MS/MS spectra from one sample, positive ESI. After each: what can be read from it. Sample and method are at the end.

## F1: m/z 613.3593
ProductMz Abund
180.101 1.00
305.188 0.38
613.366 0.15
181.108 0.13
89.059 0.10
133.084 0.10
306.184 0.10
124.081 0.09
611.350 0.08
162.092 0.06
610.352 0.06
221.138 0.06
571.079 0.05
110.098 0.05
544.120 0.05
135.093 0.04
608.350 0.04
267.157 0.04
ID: Ion formula probably C33H49N4O7+. Likely class: Tetrapyrroles and derivatives. Elutes at 4.1 min.
Peaks: 613.366: precursor; 306.184: C21H24NO+; 181.108: C8H13N4O+; 180.101: C10H14NO2+

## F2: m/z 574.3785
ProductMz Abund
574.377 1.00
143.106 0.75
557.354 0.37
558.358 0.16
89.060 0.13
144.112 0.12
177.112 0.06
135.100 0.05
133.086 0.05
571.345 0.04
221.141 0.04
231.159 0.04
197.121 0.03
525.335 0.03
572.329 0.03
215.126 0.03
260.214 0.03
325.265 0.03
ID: [M+NH4]+ of C26H52O12; best candidate, uncertain: CCCCCC(=O)OCCOCCOCCOCCOCCOCCOCCOCCOCCOCCO. Likely class: Fatty Acyls. Elutes at 4.4 min.
Peaks: 574.377: precursor; 557.354: C26H53O12+ (NH3 lost); 231.159: C12H23O4+; 215.126: C11H19O4+; 177.112: C8H17O4+; 143.106: C8H15O2+; 133.086: C6H13O3+; 89.060: C4H9O2+
Candidates for C26H52O12 [M+NH4]+, with the chance of each: CCCCCC(=O)OCCOCCOCCOCCOCCOCCOCCOCCOCCOCCO 0.67; CCC(C)(C)C(=O)OCCOCCOCCOCCOCCOCCOCCOCCOCCOCCO 0.04; none of these 0.29

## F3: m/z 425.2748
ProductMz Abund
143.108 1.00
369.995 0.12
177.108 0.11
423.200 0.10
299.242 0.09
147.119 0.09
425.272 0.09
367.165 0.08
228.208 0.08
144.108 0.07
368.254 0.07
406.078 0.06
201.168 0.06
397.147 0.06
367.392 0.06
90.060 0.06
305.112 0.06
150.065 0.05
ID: Ion formula probably C20H41O9+. A better scan would help confirm this. Elutes at 4.3 min.

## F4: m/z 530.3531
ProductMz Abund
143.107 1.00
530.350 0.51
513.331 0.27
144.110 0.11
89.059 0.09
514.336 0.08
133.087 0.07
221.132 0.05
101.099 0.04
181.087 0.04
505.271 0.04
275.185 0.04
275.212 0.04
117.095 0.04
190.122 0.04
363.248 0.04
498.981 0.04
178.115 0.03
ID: C24H52NO11+; most likely C24H48O11 as [M+NH4]+. No structure assigned. Likely class: Fatty Acyls. A better scan would help confirm this. Elutes at 4.3 min.
Peaks: 530.350: precursor; 275.185: C14H27O5+; 221.132: C17H17+; 143.107: C8H15O2+; 89.059: C4H9O2+
Candidates for C24H48O11 [M+NH4]+, with the chance of each: CCCCCC(=O)OCCOCCOCCOCCOCCOCCOCCOCCOCCO 0.39; CCC(C)CC(=O)OCCOCCOCCOCCOCCOCCOCCOCCOCCO (in silico) 0.06; none of these 0.55

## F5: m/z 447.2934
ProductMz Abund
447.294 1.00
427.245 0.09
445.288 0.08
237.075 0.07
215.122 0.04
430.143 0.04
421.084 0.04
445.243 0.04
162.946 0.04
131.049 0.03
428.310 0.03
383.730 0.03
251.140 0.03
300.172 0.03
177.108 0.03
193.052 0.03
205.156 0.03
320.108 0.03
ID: Ion formula probably C21H44NaO8+. Another ion of the same compound would help confirm this. Elutes at 4.1 min.

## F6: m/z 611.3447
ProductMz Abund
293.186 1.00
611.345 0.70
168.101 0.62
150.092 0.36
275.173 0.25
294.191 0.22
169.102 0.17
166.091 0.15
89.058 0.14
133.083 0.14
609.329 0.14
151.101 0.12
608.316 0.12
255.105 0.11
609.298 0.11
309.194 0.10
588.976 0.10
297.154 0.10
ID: C33H47N4O7+; most likely C33H46N4O7 as [M+H]+. No structure assigned. A better scan would help confirm this. Elutes at 4.3 min.
Peaks: 611.345: precursor; 309.194: C20H25N2O+; 297.154: C13H21N4O4+; 293.186: C16H25N2O3+; 275.173: C16H23N2O2+

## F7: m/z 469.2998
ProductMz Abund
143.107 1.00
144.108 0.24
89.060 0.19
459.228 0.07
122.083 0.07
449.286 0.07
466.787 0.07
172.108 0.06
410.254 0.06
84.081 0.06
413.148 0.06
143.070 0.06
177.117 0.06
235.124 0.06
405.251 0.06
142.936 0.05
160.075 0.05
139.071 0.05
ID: Composition C22H45O10+; not identified further. A better scan would help confirm this. Elutes at 4.3 min.

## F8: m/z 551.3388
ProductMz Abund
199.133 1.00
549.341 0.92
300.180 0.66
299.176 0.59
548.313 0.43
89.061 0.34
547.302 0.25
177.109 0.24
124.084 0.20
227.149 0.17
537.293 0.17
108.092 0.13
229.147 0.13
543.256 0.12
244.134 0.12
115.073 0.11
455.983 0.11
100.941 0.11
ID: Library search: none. Formula: undetermined. Elutes at 4.2 min.

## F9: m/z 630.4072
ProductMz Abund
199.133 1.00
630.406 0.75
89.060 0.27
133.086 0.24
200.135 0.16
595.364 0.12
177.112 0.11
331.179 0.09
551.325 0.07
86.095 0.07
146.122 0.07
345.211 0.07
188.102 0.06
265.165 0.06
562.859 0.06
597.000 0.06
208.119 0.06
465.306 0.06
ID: C29H60NO13+; most likely C29H56O13 as [M+NH4]+. No structure assigned. A better scan would help confirm this. Elutes at 4.2 min.
Peaks: 630.406: precursor; 595.364: C29H55O12+ (H2O + NH3 lost); 465.306: C23H45O9+ (C6H15NO4 lost); 265.165: C12H25O6+; 208.119: C8H18NO5+; 199.133: C11H19O3+; 177.112: C8H17O4+; 133.086: C6H13O3+; 89.060: C4H9O2+

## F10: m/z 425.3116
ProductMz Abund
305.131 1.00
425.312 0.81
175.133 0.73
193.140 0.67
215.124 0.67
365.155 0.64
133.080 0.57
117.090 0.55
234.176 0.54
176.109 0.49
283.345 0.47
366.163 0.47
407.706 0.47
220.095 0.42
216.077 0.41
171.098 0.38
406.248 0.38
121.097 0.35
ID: Ion formula probably C21H45O8+. A better scan would help confirm this. Elutes at 4.1 min.

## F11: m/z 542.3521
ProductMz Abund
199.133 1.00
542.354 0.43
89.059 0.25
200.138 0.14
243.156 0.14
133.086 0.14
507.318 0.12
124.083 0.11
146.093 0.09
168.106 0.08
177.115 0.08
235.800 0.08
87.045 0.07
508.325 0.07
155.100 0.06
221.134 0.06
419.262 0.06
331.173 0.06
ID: Ion formula probably C25H52NO11+. Elutes at 4.1 min.
Peaks: 542.354: precursor; 507.318: C25H47O10+ (H2O + NH3 lost); 199.133: C11H19O3+; 133.086: C6H13O3+; 89.059: C4H9O2+; 87.045: C4H7O2+

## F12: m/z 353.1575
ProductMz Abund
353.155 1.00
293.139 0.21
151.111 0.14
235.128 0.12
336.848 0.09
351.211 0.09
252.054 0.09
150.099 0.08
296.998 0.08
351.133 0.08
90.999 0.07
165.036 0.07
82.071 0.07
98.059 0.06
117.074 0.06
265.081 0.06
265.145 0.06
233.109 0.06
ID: Ion formula probably C16H26NaO7+. Elutes at 4.3 min.

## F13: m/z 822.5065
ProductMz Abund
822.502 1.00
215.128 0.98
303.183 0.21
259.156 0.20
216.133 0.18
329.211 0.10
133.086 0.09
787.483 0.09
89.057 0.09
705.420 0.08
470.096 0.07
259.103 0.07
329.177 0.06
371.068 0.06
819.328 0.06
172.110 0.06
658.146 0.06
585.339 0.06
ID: Ion formula probably C37H76NO18+. A better scan would help confirm this. Elutes at 4.1 min.
Peaks: 822.502: precursor; 470.096: C12H24NO18+; 329.211: C21H29O3+; 303.183: C18H25NO3+•; 259.156: C16H21NO2+•; 259.103: C8H19O9+; 215.128: C11H19O4+; 133.086: C6H13O3+

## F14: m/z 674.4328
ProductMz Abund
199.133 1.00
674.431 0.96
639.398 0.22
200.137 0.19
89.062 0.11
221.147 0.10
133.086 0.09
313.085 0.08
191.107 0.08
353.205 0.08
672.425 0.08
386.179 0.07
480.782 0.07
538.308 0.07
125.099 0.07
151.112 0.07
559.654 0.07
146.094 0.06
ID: Ion formula probably C31H64NO14+. A better scan would help confirm this. Elutes at 4.2 min.
Peaks: 199.133: C11H19O3+; 191.107: C12H15O2+; 151.112: C10H15O+; 133.086: C6H13O3+

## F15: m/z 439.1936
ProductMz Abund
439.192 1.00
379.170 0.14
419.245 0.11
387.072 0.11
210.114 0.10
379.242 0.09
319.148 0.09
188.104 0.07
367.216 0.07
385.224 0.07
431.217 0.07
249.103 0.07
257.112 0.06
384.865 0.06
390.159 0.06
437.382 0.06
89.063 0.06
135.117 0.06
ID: Ion formula probably C20H32NaO9+. A better scan would help confirm this. Elutes at 4.4 min.

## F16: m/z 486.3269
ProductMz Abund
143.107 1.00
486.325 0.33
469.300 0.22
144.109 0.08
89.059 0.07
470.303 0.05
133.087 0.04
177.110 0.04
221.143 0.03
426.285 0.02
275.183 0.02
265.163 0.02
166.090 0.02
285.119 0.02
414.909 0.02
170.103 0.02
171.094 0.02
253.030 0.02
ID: Ion formula probably C22H48NO10+. Another ion of the same compound would help confirm this. Elutes at 4.3 min.
Peaks: 486.325: precursor; 469.300: C22H45O10+ (NH3 lost); 143.107: C8H15O2+; 133.087: C6H13O3+; 89.059: C4H9O2+

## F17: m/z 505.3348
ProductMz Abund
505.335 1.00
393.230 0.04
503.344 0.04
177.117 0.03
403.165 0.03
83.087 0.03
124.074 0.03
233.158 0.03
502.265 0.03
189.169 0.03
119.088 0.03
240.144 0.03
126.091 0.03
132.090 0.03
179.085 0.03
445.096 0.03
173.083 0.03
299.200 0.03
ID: Ion formula probably C24H50NaO9+. Another ion of the same compound would help confirm this. Elutes at 4.4 min.

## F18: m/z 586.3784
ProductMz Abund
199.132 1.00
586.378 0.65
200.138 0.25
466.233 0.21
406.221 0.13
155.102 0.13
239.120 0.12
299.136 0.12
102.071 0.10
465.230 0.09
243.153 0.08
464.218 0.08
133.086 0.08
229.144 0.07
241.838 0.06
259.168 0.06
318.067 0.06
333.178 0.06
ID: C27H56NO12+; most likely C27H52O12 as [M+NH4]+. No structure assigned. A better scan would help confirm this. Elutes at 4.2 min.
Peaks: 586.378: precursor; 318.067: C8H16NO12+; 299.136: C14H21NO6+•; 259.168: C17H23O2+; 229.144: C12H21O4+; 199.132: C11H19O3+; 133.086: C6H13O3+

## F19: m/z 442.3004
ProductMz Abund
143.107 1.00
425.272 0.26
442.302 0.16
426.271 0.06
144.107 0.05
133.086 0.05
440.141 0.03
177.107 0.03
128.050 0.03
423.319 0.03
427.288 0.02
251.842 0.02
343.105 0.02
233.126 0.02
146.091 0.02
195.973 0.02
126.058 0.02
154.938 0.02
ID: Likely CCCCCC(=O)OCCOCCOCCOCCOCCOCCOCCO (C20H40O9, [M+NH4]+). Likely class: Fatty Acyls. Elutes at 4.2 min.
Peaks: 442.302: precursor; 426.271: C19H40NO9+ (CH4 lost); 425.272: C20H41O9+ (NH3 lost); 143.107: C8H15O2+; 133.086: C6H13O3+
Candidates for C20H40O9 [M+NH4]+, with the chance of each: CCCCCC(=O)OCCOCCOCCOCCOCCOCCOCCO 0.72; none of these 0.28

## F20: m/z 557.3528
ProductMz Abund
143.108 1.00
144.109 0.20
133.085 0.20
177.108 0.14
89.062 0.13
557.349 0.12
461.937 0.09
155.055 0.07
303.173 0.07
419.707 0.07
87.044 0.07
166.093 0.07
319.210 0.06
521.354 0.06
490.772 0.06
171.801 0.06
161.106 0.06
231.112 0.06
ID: Composition C26H53O12+; not identified further. Elutes at 4.4 min.

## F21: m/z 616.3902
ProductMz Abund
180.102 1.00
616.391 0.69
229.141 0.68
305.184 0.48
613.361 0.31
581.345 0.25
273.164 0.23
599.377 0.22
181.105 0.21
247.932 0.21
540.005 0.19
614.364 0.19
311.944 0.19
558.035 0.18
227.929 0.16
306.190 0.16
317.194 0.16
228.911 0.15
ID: Ion formula probably C28H58NO13+. A better scan would help confirm this. Elutes at 4.2 min.

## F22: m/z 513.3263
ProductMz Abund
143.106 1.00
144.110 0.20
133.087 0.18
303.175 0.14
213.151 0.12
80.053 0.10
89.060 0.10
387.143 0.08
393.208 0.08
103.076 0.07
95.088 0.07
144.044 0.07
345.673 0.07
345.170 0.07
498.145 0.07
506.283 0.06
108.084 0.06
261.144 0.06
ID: Ion formula probably C24H49O11+. Elutes at 4.4 min.
Peaks: 143.106: C8H15O2+; 103.076: C5H11O2+; 89.060: C4H9O2+

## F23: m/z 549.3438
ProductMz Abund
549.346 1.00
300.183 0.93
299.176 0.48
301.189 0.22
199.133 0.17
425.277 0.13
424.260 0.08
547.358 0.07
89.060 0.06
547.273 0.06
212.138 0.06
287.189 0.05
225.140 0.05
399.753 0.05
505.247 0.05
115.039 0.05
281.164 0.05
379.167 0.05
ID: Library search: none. Formula: undetermined. Low-mass fragments fit 115.039 C5H7O3+, 89.060 C4H9O2+. Elutes at 4.2 min.

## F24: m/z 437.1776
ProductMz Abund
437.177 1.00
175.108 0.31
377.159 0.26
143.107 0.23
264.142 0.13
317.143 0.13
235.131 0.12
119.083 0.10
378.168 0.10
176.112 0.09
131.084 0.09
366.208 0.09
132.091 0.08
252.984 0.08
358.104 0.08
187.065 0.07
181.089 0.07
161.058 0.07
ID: Composition C20H30NaO9+; not identified further. Elutes at 4.3 min.

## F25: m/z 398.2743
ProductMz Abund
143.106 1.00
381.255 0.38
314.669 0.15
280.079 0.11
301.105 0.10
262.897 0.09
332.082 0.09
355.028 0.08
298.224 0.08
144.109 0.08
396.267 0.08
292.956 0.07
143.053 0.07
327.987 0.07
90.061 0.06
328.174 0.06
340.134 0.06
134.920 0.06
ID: Ion formula probably C18H40NO8+. A better scan would help confirm this. Elutes at 4.2 min.
Peaks: 143.106: C8H15O2+
Candidates for C18H36O8 [M+NH4]+, with the chance of each: CC(=O)CCCCOCCOCCOCCOCCOCCOCCO 0.07; CCCCCC(=O)OCCOCCOCCOCCOCCOCCO 0.03; none of these 0.90

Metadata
Organism or sample type: Homo sapiens
MS platform: maXis impact HD
Study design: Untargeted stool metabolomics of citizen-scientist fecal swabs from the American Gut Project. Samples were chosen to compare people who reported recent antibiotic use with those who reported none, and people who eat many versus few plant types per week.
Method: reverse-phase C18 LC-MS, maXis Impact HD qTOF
Extract: 90% ethanol-water
Material: stool (fecal swab)
Data set: American Gut Phase 1 - Metabolomics
MassIVE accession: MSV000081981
